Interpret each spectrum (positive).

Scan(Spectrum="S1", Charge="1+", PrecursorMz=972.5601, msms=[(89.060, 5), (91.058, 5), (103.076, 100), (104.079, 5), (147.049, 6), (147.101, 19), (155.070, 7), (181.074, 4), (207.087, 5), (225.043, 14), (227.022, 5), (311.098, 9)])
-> By mass alone: 103.076 C5H11O2+, 89.060 C4H9O2+. Eluted at 8.0 min.

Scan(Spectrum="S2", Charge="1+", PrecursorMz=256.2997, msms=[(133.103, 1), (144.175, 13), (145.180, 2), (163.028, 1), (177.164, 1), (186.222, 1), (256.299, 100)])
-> Ion formula C17H38N+; adduct and structure open. This scan alone may not settle the call. (p = 0.97). Eluted at 8.0 min.

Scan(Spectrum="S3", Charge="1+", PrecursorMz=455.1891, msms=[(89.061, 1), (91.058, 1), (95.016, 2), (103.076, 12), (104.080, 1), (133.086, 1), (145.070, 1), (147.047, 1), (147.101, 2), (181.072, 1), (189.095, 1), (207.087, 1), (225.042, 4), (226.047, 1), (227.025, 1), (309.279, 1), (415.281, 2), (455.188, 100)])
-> Tentatively 1,4,7,14,17,20-hexaoxacyclohexacosane-8,13,21,26-tetrone, O=C1CCCCC(=O)OCCOCCOC(=O)CCCCC(=O)OCCOCCO1 (C20H32O10, [M+Na]+). Likely class: Carboxylic acids and derivatives. This ion alone may not settle the call. (p = 0.60). Eluted at 8.0 min.

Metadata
Organism or sample type: Homo sapiens
Instrument: Q Exactive
Study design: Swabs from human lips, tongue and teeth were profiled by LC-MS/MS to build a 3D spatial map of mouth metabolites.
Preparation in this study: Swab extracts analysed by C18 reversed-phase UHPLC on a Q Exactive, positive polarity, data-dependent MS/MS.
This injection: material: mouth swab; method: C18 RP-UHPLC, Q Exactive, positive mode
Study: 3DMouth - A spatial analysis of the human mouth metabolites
